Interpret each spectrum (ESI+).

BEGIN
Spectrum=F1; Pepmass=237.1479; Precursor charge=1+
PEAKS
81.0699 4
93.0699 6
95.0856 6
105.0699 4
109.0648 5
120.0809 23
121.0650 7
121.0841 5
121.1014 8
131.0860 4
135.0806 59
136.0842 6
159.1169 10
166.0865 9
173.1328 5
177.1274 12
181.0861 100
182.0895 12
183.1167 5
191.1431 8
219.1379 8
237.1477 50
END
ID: Mass differences fit C4H8 to 181.0861, C2H4O2 to 177.1274. Formula candidates: C14H21O3+ (score 0.84, explains 77%). Assuming C14H21O3+: peaks explained: 219.1379 C14H19O2+, 191.1431 C13H19O+, 183.1167 C14H15+, 181.0861 C10H13O3+, 177.1274 C12H17O+, 173.1328 C13H17+, 159.1169 C12H15+, 135.0806 C9H11O+, 131.0860 C10H11+, 121.1014 C9H13+, 121.0650 C8H9O+, 109.0648 C7H9O+, 105.0699 C8H9+, 95.0856 C7H11+, 93.0699 C7H9+, 81.0699 C6H9+. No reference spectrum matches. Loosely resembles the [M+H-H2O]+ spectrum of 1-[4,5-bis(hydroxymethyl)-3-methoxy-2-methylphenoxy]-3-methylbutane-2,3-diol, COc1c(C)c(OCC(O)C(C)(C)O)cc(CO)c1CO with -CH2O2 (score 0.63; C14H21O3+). It comes off at 3.2 min.

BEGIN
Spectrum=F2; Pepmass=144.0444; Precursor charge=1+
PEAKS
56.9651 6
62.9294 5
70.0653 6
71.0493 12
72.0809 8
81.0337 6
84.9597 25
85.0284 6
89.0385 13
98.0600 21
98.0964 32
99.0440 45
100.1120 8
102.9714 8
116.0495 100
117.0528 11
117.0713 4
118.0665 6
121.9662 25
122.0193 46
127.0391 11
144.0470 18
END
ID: Best ion formula, uncertain: C9H6NO+. May be an in-source fragment. Some main peaks are unassigned, so the spectrum may be mixed. It comes off at 2.7 min.

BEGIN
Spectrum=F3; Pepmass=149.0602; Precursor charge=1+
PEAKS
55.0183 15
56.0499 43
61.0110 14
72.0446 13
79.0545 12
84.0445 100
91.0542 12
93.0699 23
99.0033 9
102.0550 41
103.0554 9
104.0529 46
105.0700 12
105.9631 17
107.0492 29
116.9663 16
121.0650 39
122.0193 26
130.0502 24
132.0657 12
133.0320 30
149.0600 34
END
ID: Best ion formula, uncertain: C9H9O2+. Some main peaks are unassigned, so the spectrum may be mixed. It comes off at 1.2 min.

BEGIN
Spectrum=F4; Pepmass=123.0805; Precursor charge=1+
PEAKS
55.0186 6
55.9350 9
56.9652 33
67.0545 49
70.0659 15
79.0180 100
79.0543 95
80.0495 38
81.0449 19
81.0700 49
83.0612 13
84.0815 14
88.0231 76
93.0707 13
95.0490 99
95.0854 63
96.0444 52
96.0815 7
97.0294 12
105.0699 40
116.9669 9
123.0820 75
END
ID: Mass differences fit H2O to 105.0699, CO to 95.0854, C2H4 to 95.0490, C2H2O to 81.0700. Low-mass fragments fit 105.0699 C8H9+, 95.0854 C7H11+, 93.0707 C7H9+, 83.0612 C4H7N2+, 81.0700 C6H9+, 81.0449 C4H5N2+, 80.0495 C5H6N+, 79.0543 C6H7+, 79.0180 C5H3O+, 67.0545 C5H7+, 55.0186 C3H3O+. Formula: undetermined. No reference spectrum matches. It comes off at 1.6 min.

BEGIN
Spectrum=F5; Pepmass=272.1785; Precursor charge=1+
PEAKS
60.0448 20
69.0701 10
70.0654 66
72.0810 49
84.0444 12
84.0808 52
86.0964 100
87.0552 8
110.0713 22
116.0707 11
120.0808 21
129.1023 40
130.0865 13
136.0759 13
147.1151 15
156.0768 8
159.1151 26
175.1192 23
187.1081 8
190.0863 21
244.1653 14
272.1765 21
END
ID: Low-mass fragments fit 87.0552 C3H7N2O+, 86.0964 C5H12N+, 84.0808 C5H10N+, 84.0444 C4H6NO+, 72.0810 C4H10N+, 70.0654 C4H8N+, 69.0701 C5H9+, 60.0448 C2H6NO+. Formula: undetermined. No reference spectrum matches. It comes off at 1.9 min.

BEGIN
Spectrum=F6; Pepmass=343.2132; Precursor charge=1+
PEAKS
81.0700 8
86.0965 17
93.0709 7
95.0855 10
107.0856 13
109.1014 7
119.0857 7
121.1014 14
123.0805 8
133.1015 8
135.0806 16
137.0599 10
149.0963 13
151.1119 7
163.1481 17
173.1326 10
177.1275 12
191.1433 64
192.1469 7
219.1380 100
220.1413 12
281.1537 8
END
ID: Low-mass fragments fit 173.1326 C13H17+, 163.1481 C12H19+, 133.1015 C10H13+, 121.1014 C9H13+, 119.0857 C9H11+, 109.1014 C8H13+, 107.0856 C8H11+, 95.0855 C7H11+, 93.0709 C7H9+, 86.0965 C5H12N+, 81.0700 C6H9+. Formula candidates: C19H27N4O2+ (score 0.13, explains 92%). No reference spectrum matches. It comes off at 3.0 min.

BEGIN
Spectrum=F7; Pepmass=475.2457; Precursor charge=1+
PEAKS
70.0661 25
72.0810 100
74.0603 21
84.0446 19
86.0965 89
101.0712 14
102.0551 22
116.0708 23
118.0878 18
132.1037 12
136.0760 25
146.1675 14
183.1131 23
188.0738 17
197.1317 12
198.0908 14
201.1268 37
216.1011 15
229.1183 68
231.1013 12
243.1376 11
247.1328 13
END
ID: Low-mass fragments fit 116.0708 C5H10NO2+, 102.0551 C4H8NO2+, 101.0712 C4H9N2O+, 86.0965 C5H12N+, 84.0446 C4H6NO+, 74.0603 C3H8NO+, 72.0810 C4H10N+, 70.0661 C4H8N+. Formula: undetermined. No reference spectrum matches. It comes off at 1.2 min.

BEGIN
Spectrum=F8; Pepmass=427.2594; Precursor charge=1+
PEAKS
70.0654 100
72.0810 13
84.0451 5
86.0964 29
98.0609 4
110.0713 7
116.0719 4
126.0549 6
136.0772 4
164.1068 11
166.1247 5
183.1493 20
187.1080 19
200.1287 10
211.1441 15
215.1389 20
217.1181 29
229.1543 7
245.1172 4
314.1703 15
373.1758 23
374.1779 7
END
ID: Low-mass fragments fit 86.0964 C5H12N+, 72.0810 C4H10N+, 70.0654 C4H8N+. Formula candidates: C25H35N2O4+ (score 0.24, explains 82%). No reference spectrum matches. It comes off at 1.5 min.

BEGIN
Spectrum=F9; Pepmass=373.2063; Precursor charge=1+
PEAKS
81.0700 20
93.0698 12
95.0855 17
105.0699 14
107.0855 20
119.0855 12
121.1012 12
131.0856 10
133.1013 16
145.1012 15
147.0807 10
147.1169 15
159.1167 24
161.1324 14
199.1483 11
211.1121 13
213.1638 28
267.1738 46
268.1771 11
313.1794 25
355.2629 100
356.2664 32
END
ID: Low-mass fragments fit 161.1324 C12H17+, 159.1167 C12H15+, 147.1169 C11H15+, 145.1012 C11H13+, 133.1013 C10H13+, 131.0856 C10H11+, 121.1012 C9H13+, 119.0855 C9H11+, 107.0855 C8H11+, 105.0699 C8H9+, 95.0855 C7H11+, 93.0698 C7H9+, 81.0700 C6H9+. Formula: undetermined. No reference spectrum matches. It comes off at 3.5 min.

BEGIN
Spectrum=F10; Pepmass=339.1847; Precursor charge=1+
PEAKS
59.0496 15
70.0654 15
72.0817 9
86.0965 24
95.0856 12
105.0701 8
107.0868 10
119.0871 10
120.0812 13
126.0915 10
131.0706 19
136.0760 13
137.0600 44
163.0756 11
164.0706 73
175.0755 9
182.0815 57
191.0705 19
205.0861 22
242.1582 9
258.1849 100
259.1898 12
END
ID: Low-mass fragments fit 120.0812 C8H10N+, 107.0868 C8H11+, 105.0701 C8H9+, 95.0856 C7H11+, 86.0965 C5H12N+, 72.0817 C4H10N+, 70.0654 C4H8N+, 59.0496 C3H7O+. Formula: undetermined. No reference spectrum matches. It comes off at 3.0 min.

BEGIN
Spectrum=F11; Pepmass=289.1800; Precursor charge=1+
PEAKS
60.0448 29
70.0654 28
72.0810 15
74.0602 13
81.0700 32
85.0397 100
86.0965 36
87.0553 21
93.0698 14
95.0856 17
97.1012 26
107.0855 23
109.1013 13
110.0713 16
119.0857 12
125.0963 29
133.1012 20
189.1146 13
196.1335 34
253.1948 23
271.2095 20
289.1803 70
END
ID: Low-mass fragments fit 133.1012 C10H13+, 119.0857 C9H11+, 109.1013 C8H13+, 107.0855 C8H11+, 97.1012 C7H13+, 95.0856 C7H11+, 93.0698 C7H9+, 87.0553 C3H7N2O+, 86.0965 C5H12N+, 85.0397 C3H5N2O+, 81.0700 C6H9+, 74.0602 C3H8NO+, 72.0810 C4H10N+, 70.0654 C4H8N+, 60.0448 C2H6NO+. Formula: undetermined. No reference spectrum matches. It comes off at 2.5 min.

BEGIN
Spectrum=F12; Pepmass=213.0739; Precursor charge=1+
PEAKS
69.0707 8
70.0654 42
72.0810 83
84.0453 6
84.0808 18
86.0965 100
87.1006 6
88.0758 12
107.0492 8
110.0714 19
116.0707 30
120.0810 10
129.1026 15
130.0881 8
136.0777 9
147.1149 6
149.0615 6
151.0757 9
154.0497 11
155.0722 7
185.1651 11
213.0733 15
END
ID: Low-mass fragments fit 120.0810 C8H10N+, 84.0453 C4H6NO+, 70.0654 C4H8N+, 69.0707 C5H9+. Formula: undetermined. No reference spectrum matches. It comes off at 1.0 min.

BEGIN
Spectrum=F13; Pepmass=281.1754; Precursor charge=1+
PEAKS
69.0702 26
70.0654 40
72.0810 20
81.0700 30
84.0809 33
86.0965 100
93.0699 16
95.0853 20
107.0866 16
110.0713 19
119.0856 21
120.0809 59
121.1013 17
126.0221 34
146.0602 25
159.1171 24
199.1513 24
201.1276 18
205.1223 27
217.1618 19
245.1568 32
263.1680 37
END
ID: Low-mass fragments fit 159.1171 C12H15+, 121.1013 C9H13+, 120.0809 C8H10N+, 119.0856 C9H11+, 107.0866 C8H11+, 95.0853 C7H11+, 93.0699 C7H9+, 86.0965 C5H12N+, 84.0809 C5H10N+, 81.0700 C6H9+, 72.0810 C4H10N+, 70.0654 C4H8N+, 69.0702 C5H9+. Formula candidates: C17H21N4+ (score 0.21, explains 71%). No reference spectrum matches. It comes off at 2.5 min.

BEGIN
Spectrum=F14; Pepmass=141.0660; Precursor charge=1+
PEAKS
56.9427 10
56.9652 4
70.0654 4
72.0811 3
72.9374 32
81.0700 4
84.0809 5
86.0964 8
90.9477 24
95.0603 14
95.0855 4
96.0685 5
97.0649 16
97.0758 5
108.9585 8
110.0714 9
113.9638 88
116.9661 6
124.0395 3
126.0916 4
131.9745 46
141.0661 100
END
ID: Best ion formula, uncertain: C6H9N2O2+. Some main peaks are unassigned, so the spectrum may be mixed. It comes off at 0.8 min.

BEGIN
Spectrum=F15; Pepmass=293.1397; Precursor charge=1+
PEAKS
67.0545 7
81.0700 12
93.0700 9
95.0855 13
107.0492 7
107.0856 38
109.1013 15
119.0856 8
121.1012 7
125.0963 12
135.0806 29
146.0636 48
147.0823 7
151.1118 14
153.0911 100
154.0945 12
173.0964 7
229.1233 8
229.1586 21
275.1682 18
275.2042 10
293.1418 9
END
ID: Likely formula C16H20O5 ([M+H]+, ion C16H21O5+). It comes off at 3.1 min.
Peak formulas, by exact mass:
- 67.0545: C5H7+
- 81.0700: C6H9+
- 93.0700: C7H9+
- 95.0855: C7H11+
- 107.0492: C7H7O+
- 107.0856: C8H11+
- 109.1013: C8H13+
- 119.0856: C9H11+
- 121.1012: C9H13+
- 125.0963: C8H13O+
- 135.0806: C9H11O+
- 151.1118: C10H15O+
- 153.0911: C9H13O2+
- 173.0964: C12H13O+
- 229.1233: C15H17O2+ loss of CH2O2 + H2O
- 293.1418: C16H21O5+ (precursor)

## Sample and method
Sample origin: Mus musculus
Mass spectrometer: Q-Exactive
Preparation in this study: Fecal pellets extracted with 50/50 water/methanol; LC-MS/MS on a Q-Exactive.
Latitude and longitude as deposited: 32.84 N, 117.26 W
Medium: high-fat diet
Time: collection 15
Genotype: LDLR knockout
Dose: 8 weeks
Cage: 2
Material: feces
Setting: In chamber
Extract: 50/50 water/methanol
Treatment: intermittent hypoxia (IHH)
Data set: Mouse Fecal Metabolites
Repository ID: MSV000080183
